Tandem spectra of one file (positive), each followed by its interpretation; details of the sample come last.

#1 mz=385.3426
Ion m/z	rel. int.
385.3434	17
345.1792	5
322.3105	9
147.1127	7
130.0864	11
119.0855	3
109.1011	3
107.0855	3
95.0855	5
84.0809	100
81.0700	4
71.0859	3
Ion C22H45N2O3+, likely [M+H]+ of C22H44N2O3; structure open. Class: Carboxylic acids and derivatives. Estimated probability 0.94. Eluted at 6.2 min.
Structure candidates for C22H44N2O3 [M+H]+, most likely first: 2-amino-6-(hexadecanoylamino)hexanoic acid, CCCCCCCCCCCCCCCC(=O)NCCCCC(N)C(=O)O: 0.18; Lys-C16:0, CCCCCCCCCCCCCCCC(=O)NC(CCCCN)C(=O)O: 0.12; not listed: 0.70
Peak assignments: 81.0700: C6H9+; 84.0809: C5H10N+; 95.0855: C7H11+; 130.0864: C6H12NO2+; 147.1127: C6H15N2O2+; 322.3105: C21H40NO+ loss of CH5NO2; 385.3434: precursor

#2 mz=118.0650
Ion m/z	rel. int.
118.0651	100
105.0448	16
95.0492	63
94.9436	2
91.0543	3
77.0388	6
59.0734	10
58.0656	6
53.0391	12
Ion formula probably C8H8N+. Eluted at 6.2 min.

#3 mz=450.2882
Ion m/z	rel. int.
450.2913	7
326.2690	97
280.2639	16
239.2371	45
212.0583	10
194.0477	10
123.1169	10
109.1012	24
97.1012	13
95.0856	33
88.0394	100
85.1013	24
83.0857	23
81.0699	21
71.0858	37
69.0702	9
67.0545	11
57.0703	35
Ion C22H44NO6S+, likely [M+H]+ of C22H43NO6S; structure open. Class: Carboxylic acids and derivatives. Estimated probability 0.72. Eluted at 6.2 min.
Peak assignments: 57.0703: C4H9+; 67.0545: C5H7+; 69.0702: C5H9+; 71.0858: C5H11+; 81.0699: C6H9+; 83.0857: C6H11+; 85.1013: C6H13+; 88.0394: C3H6NO2+; 95.0856: C7H11+; 97.1012: C7H13+; 109.1012: C8H13+; 123.1169: C9H15+; 194.0477: C6H12NO4S+; 212.0583: C6H14NO5S+; 239.2371: C16H31O+; 280.2639: C18H34NO+; 326.2690: C19H36NO3+; 450.2913: precursor

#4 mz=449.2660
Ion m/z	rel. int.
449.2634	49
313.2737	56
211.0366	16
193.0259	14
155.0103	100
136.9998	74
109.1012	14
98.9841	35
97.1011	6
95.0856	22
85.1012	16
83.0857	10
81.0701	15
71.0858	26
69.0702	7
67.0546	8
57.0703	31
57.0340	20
Ion formula probably C22H42O7P+. Another ion of the same compound would help confirm this. Estimated probability 0.55. Eluted at 6.3 min.
Peak assignments: 57.0340: C3H5O+; 57.0703: C4H9+; 67.0546: C5H7+; 69.0702: C5H9+; 71.0858: C5H11+; 81.0701: C6H9+; 83.0857: C6H11+; 85.1012: C6H13+; 95.0856: C7H11+; 97.1011: C7H13+; 98.9841: H4O4P+; 109.1012: C8H13+; 136.9998: C3H6O4P+; 155.0103: C3H8O5P+; 193.0259: C6H10O5P+; 211.0366: C6H12O6P+; 313.2737: C19H37O3+; 449.2634: precursor

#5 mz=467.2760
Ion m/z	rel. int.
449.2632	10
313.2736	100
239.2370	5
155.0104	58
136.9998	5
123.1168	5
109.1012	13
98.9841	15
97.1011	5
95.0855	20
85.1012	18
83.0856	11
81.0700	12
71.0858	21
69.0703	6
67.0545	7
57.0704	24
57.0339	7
Ion formula probably C22H44O8P+. Class: Glycerophospholipids. Estimated probability 0.68. Eluted at 6.3 min.
Peak assignments: 57.0339: C3H5O+; 57.0704: C4H9+; 67.0545: C5H7+; 69.0703: C5H9+; 71.0858: C5H11+; 81.0700: C6H9+; 83.0856: C6H11+; 85.1012: C6H13+; 95.0855: C7H11+; 97.1011: C7H13+; 98.9841: H4O4P+; 109.1012: C8H13+; 123.1168: C9H15+; 136.9998: C3H6O4P+; 155.0104: C3H8O5P+; 239.2370: C16H31O+; 313.2736: C19H37O3+

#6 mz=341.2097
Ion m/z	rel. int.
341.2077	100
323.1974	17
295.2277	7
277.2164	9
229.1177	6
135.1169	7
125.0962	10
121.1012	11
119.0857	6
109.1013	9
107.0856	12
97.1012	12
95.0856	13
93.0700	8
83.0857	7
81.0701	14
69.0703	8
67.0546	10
Fragments with one fitting formula: 135.1169 C10H15+, 125.0962 C8H13O+, 119.0857 C9H11+, 109.1013 C8H13+, 107.0856 C8H11+, 97.1012 C7H13+, 95.0856 C7H11+, 93.0700 C7H9+, 83.0857 C6H11+, 81.0701 C6H9+, 69.0703 C5H9+, 67.0546 C5H7+. Tentative formulas, best first: C15H34O6P+, score 0.17. Eluted at 6.3 min.

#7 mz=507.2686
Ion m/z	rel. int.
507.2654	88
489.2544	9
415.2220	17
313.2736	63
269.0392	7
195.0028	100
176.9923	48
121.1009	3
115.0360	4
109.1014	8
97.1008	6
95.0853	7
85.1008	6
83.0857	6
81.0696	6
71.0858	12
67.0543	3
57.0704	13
Tentative formulas, best first: C22H45NaO9P+, score 0.53. The first would be C22H45O9P as [M+Na]+. If C22H45NaO9P+: fragment formulas: 415.2220 C19H37NaO6P+, 313.2736 C19H37O3+, 195.0028 C3H9NaO6P+, 176.9923 C3H7NaO5P+, 109.1014 C8H13+, 97.1008 C7H13+, 95.0853 C7H11+, 85.1008 C6H13+, 83.0857 C6H11+, 81.0696 C6H9+, 71.0858 C5H11+, 57.0704 C4H9+. Eluted at 6.3 min.

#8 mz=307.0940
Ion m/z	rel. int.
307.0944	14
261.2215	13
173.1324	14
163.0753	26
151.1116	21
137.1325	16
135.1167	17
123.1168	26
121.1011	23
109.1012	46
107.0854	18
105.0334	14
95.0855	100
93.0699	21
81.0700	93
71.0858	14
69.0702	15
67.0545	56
Ion C17H16NaO4+, likely [M+Na]+ of C17H16O4; structure open. Estimated probability 0.72. Eluted at 6.3 min.
Structure candidates for C17H16O4 [M+Na]+, most likely first: CC(COC(=O)c1ccccc1)OC(=O)c1ccccc1: 0.09; (7-methyl-3,4-dihydro-2H-1,5-benzodioxepin-3-yl) benzoate, Cc1ccc2c(c1)OCC(OC(=O)c1ccccc1)CO2: 0.06; not listed: 0.85
Peak assignments: 67.0545: C5H7+; 69.0702: C5H9+; 71.0858: C5H11+; 81.0700: C6H9+; 93.0699: C7H9+; 95.0855: C7H11+; 105.0334: C7H5O+; 107.0854: C8H11+; 163.0753: C10H11O2+; 307.0944: precursor

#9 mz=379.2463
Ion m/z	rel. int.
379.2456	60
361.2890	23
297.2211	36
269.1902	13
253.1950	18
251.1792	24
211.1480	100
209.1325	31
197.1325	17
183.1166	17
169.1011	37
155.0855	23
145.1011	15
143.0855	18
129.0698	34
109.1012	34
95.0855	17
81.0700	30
Ion formula probably C20H36NaO5+. Another ion of the same compound would help confirm this. Estimated probability 0.61. Eluted at 6.4 min.
Peak assignments: 81.0700: C6H9+; 95.0855: C7H11+; 109.1012: C8H13+; 129.0698: C10H9+; 143.0855: C11H11+; 145.1011: C11H13+; 155.0855: C12H11+; 169.1011: C13H13+; 183.1166: C14H15+; 197.1325: C15H17+; 251.1792: C19H23+; 253.1950: C19H25+; 269.1902: C19H25O+; 379.2456: precursor

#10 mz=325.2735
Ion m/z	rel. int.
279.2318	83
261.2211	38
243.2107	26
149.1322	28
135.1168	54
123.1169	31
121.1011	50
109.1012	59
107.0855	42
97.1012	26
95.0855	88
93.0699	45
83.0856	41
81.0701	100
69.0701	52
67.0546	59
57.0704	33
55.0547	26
Ion C20H37O3+, likely [M+H]+ of C20H36O3; structure open. Class: Fatty Acyls. Estimated probability 0.92. Eluted at 6.4 min.
Peak assignments: 55.0547: C4H7+; 57.0704: C4H9+; 67.0546: C5H7+; 69.0701: C5H9+; 81.0701: C6H9+; 83.0856: C6H11+; 93.0699: C7H9+; 95.0855: C7H11+; 97.1012: C7H13+; 107.0855: C8H11+; 109.1012: C8H13+; 123.1169: C9H15+; 135.1168: C10H15+; 149.1322: C11H17+; 243.2107: C18H27+ loss of C2H10O3; 261.2211: C18H29O+ loss of C2H8O2; 279.2318: C18H31O2+ loss of C2H6O

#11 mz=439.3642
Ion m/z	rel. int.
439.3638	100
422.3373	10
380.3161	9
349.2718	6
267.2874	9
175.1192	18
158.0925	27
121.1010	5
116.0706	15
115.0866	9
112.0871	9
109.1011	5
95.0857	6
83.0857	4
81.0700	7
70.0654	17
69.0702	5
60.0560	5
Tentatively the lipid FA 18:1 amide of arginine (C24H46N4O3, [M+H]+). Estimated probability 0.51. Eluted at 6.4 min.
Peak assignments: 69.0702: C5H9+; 70.0654: C4H8N+; 81.0700: C6H9+; 83.0857: C6H11+; 95.0857: C7H11+; 109.1011: C8H13+; 112.0871: C5H10N3+; 115.0866: C5H11N2O+; 116.0706: C5H10NO2+; 158.0925: C6H12N3O2+; 175.1192: C6H15N4O2+; 349.2718: C20H35N3O2+•; 380.3161: C23H42NO3+ loss of CH5N3; 422.3373: C24H44N3O3+ loss of NH3; 439.3638: precursor

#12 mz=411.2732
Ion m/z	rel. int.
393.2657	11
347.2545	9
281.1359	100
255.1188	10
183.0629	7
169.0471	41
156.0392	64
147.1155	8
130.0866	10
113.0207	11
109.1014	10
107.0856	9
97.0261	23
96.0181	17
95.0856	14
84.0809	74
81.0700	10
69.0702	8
Fragments with one fitting formula: 130.0866 C6H12NO2+, 109.1014 C8H13+, 107.0856 C8H11+, 95.0856 C7H11+, 84.0809 C5H10N+, 81.0700 C6H9+, 69.0702 C5H9+. Eluted at 6.4 min.

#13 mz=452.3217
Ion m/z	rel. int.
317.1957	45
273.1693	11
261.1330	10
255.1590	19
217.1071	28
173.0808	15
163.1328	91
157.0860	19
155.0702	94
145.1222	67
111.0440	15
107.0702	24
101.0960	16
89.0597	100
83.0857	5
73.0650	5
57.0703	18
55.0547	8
[M+NH4]+ of C22H42O8, probably Bis[2-(2-butoxyethoxy)ethyl] hexandioate, CCCCOCCOCCOC(=O)CCCCC(=O)OCCOCCOCCCC. Estimated probability 0.71. Eluted at 6.4 min.
Structure candidates for C22H42O8 [M+NH4]+, most likely first: Bis[2-(2-butoxyethoxy)ethyl] hexandioate, CCCCOCCOCCOC(=O)CCCCC(=O)OCCOCCOCCCC: 0.71; bis[2-(2-butoxyethoxy)ethyl] 2-propylpropanedioate, CCCCOCCOCCOC(=O)C(CCC)C(=O)OCCOCCOCCCC: 0.03; not listed: 0.26
Peak assignments: 55.0547: C4H7+; 57.0703: C4H9+ (piece *CCCC); 73.0650: C4H9O+ (piece *OCCCC); 83.0857: C6H11+; 89.0597: C4H9O2+; 101.0960: C6H13O+ (piece *CCOCCCC); 107.0702: C4H11O3+; 111.0440: C6H7O2+; 145.1222: C8H17O2+ (piece *CCOCCOCCCC); 155.0702: C8H11O3+; 157.0860: C8H13O3+; 163.1328: C8H19O3+ (piece *OCCOCCOCCCC); 173.0808: C8H13O4+; 217.1071: C10H17O5+

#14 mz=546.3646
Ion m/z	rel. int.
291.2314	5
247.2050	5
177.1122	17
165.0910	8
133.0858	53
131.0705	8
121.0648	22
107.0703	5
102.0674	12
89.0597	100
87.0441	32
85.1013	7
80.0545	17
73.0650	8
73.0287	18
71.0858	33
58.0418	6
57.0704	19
Ion C28H52NO9+, likely [M+NH4]+ of C28H48O9; structure open. Estimated probability 0.73. Eluted at 6.5 min.
Peak assignments: 57.0704: C4H9+; 71.0858: C5H11+; 73.0287: C3H5O2+; 73.0650: C4H9O+; 85.1013: C6H13+; 87.0441: C4H7O2+; 89.0597: C4H9O2+; 107.0703: C4H11O3+; 121.0648: C8H9O+; 131.0705: C6H11O3+; 133.0858: C6H13O3+; 165.0910: C10H13O2+; 177.1122: C8H17O4+; 247.2050: C17H27O+; 291.2314: C19H31O2+

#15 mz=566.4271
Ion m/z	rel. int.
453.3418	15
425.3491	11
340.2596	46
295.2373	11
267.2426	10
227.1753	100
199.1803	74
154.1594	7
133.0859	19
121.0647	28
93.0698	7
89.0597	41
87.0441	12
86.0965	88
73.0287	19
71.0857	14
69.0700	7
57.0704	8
Tentatively Viscumamide, CCC(C)C1NC(=O)C(CC(C)C)NC(=O)C(C(C)CC)NC(=O)C(CC(C)C)NC(=O)C(CC(C)C)NC1=O or a related isomer (C30H55N5O5, [M+H]+). Class: Carboxylic acids and derivatives. Estimated probability 0.50. Eluted at 6.5 min.
Structure candidates for C30H55N5O5 [M+H]+, most likely first: CC(C)CC1NC(=O)C(CC(C)C)NC(=O)C(CC(C)C)NC(=O)C(CC(C)C)NC(=O)C(CC(C)C)NC1=O: 0.08; Viscumamide, CCC(C)C1NC(=O)C(CC(C)C)NC(=O)C(C(C)CC)NC(=O)C(CC(C)C)NC(=O)C(CC(C)C)NC1=O: 0.07; not listed: 0.85
Peak assignments: 57.0704: C4H9+; 69.0700: C5H9+; 71.0857: C5H11+; 73.0287: C3H5O2+; 86.0965: C5H12N+; 87.0441: C4H7O2+; 93.0698: C7H9+; 121.0647: C8H9O+; 154.1594: C10H20N+; 199.1803: C11H23N2O+; 227.1753: C12H23N2O2+; 267.2426: C16H31N2O+; 295.2373: C17H31N2O2+; 340.2596: C18H34N3O3+; 425.3491: C23H45N4O3+

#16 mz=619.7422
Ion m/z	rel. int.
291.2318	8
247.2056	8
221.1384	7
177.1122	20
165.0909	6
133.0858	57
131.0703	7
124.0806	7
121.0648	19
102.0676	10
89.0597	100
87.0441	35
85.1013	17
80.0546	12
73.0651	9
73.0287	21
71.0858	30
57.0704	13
Fragments with one fitting formula: 165.0909 C10H13O2+, 133.0858 C6H13O3+, 131.0703 C6H11O3+, 121.0648 C8H9O+, 89.0597 C4H9O2+, 87.0441 C4H7O2+, 85.1013 C6H13+, 73.0651 C4H9O+, 73.0287 C3H5O2+, 71.0858 C5H11+, 57.0704 C4H9+. Eluted at 6.5 min.

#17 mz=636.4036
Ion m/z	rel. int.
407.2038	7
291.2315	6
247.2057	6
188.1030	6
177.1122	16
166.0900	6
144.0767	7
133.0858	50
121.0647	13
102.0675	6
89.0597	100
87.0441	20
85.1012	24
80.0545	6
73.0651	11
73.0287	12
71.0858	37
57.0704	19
Fragments with one fitting formula: 144.0767 C5H10N3O2+, 133.0858 C6H13O3+, 121.0647 C8H9O+, 89.0597 C4H9O2+, 87.0441 C4H7O2+, 85.1012 C6H13+, 73.0651 C4H9O+, 73.0287 C3H5O2+, 71.0858 C5H11+, 57.0704 C4H9+. Eluted at 6.5 min.

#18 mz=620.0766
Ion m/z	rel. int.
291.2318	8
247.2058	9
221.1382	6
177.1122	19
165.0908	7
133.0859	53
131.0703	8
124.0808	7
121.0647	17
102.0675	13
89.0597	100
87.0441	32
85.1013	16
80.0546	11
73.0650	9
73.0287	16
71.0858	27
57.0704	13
Fragments with one fitting formula: 133.0859 C6H13O3+, 131.0703 C6H11O3+, 121.0647 C8H9O+, 89.0597 C4H9O2+, 87.0441 C4H7O2+, 85.1013 C6H13+, 73.0650 C4H9O+, 73.0287 C3H5O2+, 71.0858 C5H11+. Eluted at 6.5 min.

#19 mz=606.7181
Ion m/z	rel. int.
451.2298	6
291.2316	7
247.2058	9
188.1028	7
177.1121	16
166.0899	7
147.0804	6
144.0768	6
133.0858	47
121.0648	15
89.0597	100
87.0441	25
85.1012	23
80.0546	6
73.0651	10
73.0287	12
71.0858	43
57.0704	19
Fragments with one fitting formula: 144.0768 C5H10N3O2+, 133.0858 C6H13O3+, 121.0648 C8H9O+, 89.0597 C4H9O2+, 87.0441 C4H7O2+, 85.1012 C6H13+, 73.0651 C4H9O+, 73.0287 C3H5O2+, 71.0858 C5H11+. Eluted at 6.5 min.

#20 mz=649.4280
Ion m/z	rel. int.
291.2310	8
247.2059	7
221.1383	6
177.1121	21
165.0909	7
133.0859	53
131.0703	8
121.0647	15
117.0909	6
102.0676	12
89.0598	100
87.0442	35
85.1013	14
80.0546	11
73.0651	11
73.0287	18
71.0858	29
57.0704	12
Fragments with one fitting formula: 133.0859 C6H13O3+, 131.0703 C6H11O3+, 121.0647 C8H9O+, 117.0909 C6H13O2+, 89.0598 C4H9O2+, 87.0442 C4H7O2+, 85.1013 C6H13+, 73.0651 C4H9O+, 73.0287 C3H5O2+, 71.0858 C5H11+, 57.0704 C4H9+. Tentative formulas, best first: C35H62NaO9+, score 0.10. Eluted at 6.5 min.

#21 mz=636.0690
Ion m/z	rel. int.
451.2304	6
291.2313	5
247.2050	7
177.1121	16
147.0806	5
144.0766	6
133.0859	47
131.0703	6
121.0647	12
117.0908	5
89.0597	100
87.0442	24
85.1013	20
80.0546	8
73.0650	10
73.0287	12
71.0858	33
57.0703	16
Fragments with one fitting formula: 144.0766 C5H10N3O2+, 133.0859 C6H13O3+, 131.0703 C6H11O3+, 121.0647 C8H9O+, 89.0597 C4H9O2+, 87.0442 C4H7O2+, 85.1013 C6H13+, 73.0650 C4H9O+, 73.0287 C3H5O2+, 71.0858 C5H11+, 57.0703 C4H9+. Eluted at 6.5 min.

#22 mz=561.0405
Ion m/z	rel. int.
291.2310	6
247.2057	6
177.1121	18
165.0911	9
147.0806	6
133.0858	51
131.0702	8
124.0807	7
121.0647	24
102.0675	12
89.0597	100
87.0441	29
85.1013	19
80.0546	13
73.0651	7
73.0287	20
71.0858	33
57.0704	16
Fragments with one fitting formula: 165.0911 C10H13O2+, 133.0858 C6H13O3+, 131.0702 C6H11O3+, 121.0647 C8H9O+, 89.0597 C4H9O2+, 87.0441 C4H7O2+, 85.1013 C6H13+, 73.0651 C4H9O+, 73.0287 C3H5O2+, 71.0858 C5H11+, 57.0704 C4H9+. Tentative formulas, best first: C17H23O17P2+, score 0.31. Eluted at 6.5 min.

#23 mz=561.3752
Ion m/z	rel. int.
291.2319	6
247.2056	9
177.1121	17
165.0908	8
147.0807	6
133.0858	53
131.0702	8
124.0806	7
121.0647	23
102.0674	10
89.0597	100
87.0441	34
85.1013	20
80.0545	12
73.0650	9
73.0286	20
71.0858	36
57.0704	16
Fragments with one fitting formula: 133.0858 C6H13O3+, 131.0702 C6H11O3+, 121.0647 C8H9O+, 89.0597 C4H9O2+, 87.0441 C4H7O2+, 85.1013 C6H13+, 73.0650 C4H9O+, 73.0286 C3H5O2+, 71.0858 C5H11+, 57.0704 C4H9+. Tentative formulas, best first: C28H53N2O9+, score 0.28. Eluted at 6.5 min.

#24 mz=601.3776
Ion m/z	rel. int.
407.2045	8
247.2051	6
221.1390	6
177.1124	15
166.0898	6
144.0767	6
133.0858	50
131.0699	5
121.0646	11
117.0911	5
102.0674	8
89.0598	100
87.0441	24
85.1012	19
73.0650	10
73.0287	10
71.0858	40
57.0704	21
Fragments with one fitting formula: 144.0767 C5H10N3O2+, 133.0858 C6H13O3+, 131.0699 C6H11O3+, 121.0646 C8H9O+, 117.0911 C6H13O2+, 89.0598 C4H9O2+, 87.0441 C4H7O2+, 85.1012 C6H13+, 73.0650 C4H9O+, 73.0287 C3H5O2+, 71.0858 C5H11+. Eluted at 6.5 min.

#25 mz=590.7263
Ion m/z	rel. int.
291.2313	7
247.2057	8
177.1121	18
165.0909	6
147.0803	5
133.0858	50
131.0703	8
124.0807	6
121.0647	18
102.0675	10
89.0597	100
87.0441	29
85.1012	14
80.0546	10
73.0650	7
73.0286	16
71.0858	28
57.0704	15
Fragments with one fitting formula: 133.0858 C6H13O3+, 131.0703 C6H11O3+, 121.0647 C8H9O+, 89.0597 C4H9O2+, 87.0441 C4H7O2+, 85.1012 C6H13+, 73.0650 C4H9O+, 73.0286 C3H5O2+, 71.0858 C5H11+, 57.0704 C4H9+. Eluted at 6.5 min.

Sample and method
Source given for the study: environmental samples
Instrument: Q Exactive
Method: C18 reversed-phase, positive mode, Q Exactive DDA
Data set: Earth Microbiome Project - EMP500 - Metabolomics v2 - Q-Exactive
